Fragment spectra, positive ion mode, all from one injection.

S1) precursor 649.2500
155.0104	100
98.9842	42
211.0367	39	C11H8NaO3+
291.0029	37
234.9767	28
229.0472	19	C11H10NaO4+
336.1197	17	C18H19NNaO4+
173.0207	6	C8H6NaO3+
309.0149	6
95.0857	5	C7H11+
216.9670	4
-> [2M+Na]+ of C18H19NO4, probably Coumarin 314, CCOC(=O)c1cc2cc3c4c(c2oc1=O)CCCN4CCC3. This ion alone may not settle the call. Confidence 0.70. RT = 120 s

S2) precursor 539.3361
145.0860	100	C7H13O3+
281.0781	17	C10H18O7P+
155.0106	14	C3H8O5P+
146.0899	8
142.0268	6
-> Ion formula probably C26H52O9P+. RT = 121 s

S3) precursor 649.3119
155.0104	100	C3H8O5P+
98.9843	34	H4O4P+
211.0365	33	C6H12O6P+
291.0014	24	C6H13O9P2+
234.9774	23	C3H9O8P2+
229.0479	13	C6H14O7P+
173.0215	11	C3H10O6P+
216.9661	5	C3H7O7P2+
-> Ion formula probably C27H55O13P2+. Confidence 0.61. RT = 123 s

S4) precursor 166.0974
124.0870	100	C6H10N3+ (loss of C2H2O)
84.9599	90
166.0975	38	C8H12N3O+ precursor
102.9703	16
148.0869	12	C8H10N3+ (loss of H2O)
125.0822	8
125.0710	8	C6H9N2O+ (loss of C2H3N)
142.9670	8
83.0606	7	C4H7N2+ (loss of C4H5NO)
107.0605	7	C6H7N2+ (loss of C2H5NO)
125.0905	6
143.9970	6
95.0492	5	C6H7O+ (loss of C2H5N3)
120.9808	5
-> Ion formula probably C8H12N3O+. Confidence 0.68. RT = 125 s.
Structure candidates for C8H11N3O [M+H]+, most likely first: N-(4,6-dimethylpyrimidin-2-yl)acetamide, CC(=O)Nc1nc(C)cc(C)n1 4%; 1-(4,6-dimethyl-1,3,5-triazin-2-yl)propan-2-one, CC(=O)Cc1nc(C)nc(C)n1 3%; N-(2,6-dimethylpyrimidin-4-yl)acetamide, CC(=O)Nc1cc(C)nc(C)n1 (in silico) 3%; none of these 90%

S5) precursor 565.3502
145.0860	100	C7H13O3+
282.2787	19
310.3087	17
155.0105	17	C3H8O5P+
281.0786	13	C10H18O7P+
146.0891	7
281.2953	6
309.3262	6
193.0253	4	C6H10O5P+
89.0599	4	C4H9O2+
-> Ion formula probably C28H54O9P+. RT = 133 s

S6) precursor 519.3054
519.3047	100	C24H49NaO8P+ precursor
176.9925	46	C3H7NaO5P+
251.0291	43	C6H13NaO7P+
299.0618	32
195.0033	18	C3H9NaO6P+
427.2595	10
167.0558	8
300.0608	8
91.0575	7
90.9769	7
149.0450	5	C5H9O5+
89.0599	5	C4H9O2+
-> A weak lead: LPG O-18:1, C24H49O8P, [M+Na]+. Confidence 0.50. RT = 134 s

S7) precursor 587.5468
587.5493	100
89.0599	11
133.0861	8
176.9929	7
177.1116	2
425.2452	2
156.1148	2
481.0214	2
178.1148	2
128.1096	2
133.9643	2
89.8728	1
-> [M+Na]+ of C36H72N2O2; a weak lead is N-[2-(hexadecanoylamino)ethyl]octadecanamide, CCCCCCCCCCCCCCCCCC(=O)NCCNC(=O)CCCCCCCCCCCCCCC or something close to it. This ion alone may not settle the call. Confidence 0.65. RT = 139 s

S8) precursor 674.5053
89.0597	100	C4H9O2+
133.0859	69	C6H13O3+
87.0441	31	C4H7O2+
177.1118	24	C8H17O4+
117.0911	22	C6H13O2+
85.1013	22	C6H13+
447.3405	5
155.1788	5	C11H23+
214.8369	4
512.7689	4
-> [M+NH4]+ of C33H68O12; a weak lead is CCCCCCCCCCCOCCOCCOCCOCCOCCOCCOCCOCCOCCOCCOCCO or something close to it. Confidence 0.60. RT = 140 s.
Structure candidates for C33H68O12 [M+NH4]+, most likely first: CCCCCCCCCCCOCCOCCOCCOCCOCCOCCOCCOCCOCCOCCOCCO 60%; none of these 40%

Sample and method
Acquired on: Q Exactive
Run type: blank
Data set: ONR RatStudy
